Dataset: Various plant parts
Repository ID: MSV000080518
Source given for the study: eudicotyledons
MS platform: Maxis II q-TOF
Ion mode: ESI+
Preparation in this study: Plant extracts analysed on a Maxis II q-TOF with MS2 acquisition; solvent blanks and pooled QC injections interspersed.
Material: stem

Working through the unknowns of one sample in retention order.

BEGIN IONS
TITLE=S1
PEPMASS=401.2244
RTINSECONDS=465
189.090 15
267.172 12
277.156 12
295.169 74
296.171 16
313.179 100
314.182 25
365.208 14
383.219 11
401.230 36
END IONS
Candidate ion formulas, none certain: C24H34O3P+ 0.12.

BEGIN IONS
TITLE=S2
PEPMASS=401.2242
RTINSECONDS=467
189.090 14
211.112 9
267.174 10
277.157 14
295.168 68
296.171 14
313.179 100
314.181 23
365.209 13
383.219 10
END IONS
Candidate ion formulas, none certain: C24H34O3P+ 0.12.

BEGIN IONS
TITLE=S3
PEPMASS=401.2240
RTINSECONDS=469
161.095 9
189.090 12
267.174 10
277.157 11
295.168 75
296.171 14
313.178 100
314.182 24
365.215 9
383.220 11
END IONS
Candidate ion formulas, none certain: C24H34O3P+ 0.48.

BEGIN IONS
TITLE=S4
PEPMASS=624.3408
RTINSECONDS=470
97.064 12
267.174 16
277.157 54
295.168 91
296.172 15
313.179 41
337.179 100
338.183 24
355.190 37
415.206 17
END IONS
Candidate ion formulas, none certain: C32H50NO11+ 0.15.

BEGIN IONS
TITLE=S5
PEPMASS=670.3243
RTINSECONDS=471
124.039 47 C6H6NO2+
133.064 15 C9H9O+
175.111 19 C12H15O+
277.157 100 C20H21O+
278.160 22
295.168 45 C20H23O2+
313.181 19 C20H25O3+
418.198 14
532.269 18
610.310 17
END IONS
Ion C36H48NO11+, likely [M+H]+ of C36H47NO11; structure open. This scan alone may not settle the call. Estimated probability 0.84.

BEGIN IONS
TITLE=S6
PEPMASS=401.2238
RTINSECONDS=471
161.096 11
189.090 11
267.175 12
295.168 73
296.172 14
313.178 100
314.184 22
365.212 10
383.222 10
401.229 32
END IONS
Candidate ion formulas, none certain: C22H35NaO3P+ 0.10; C24H34O3P+ 0.08.

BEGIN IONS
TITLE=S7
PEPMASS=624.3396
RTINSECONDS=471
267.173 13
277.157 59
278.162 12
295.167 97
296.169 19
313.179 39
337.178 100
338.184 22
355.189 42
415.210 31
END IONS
Candidate ion formulas, none certain: C32H50NO11+ 0.17.

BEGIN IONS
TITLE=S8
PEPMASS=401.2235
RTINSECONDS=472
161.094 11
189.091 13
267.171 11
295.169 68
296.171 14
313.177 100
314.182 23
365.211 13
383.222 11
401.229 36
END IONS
Candidate ion formulas, none certain: C22H35NaO3P+ 0.08.
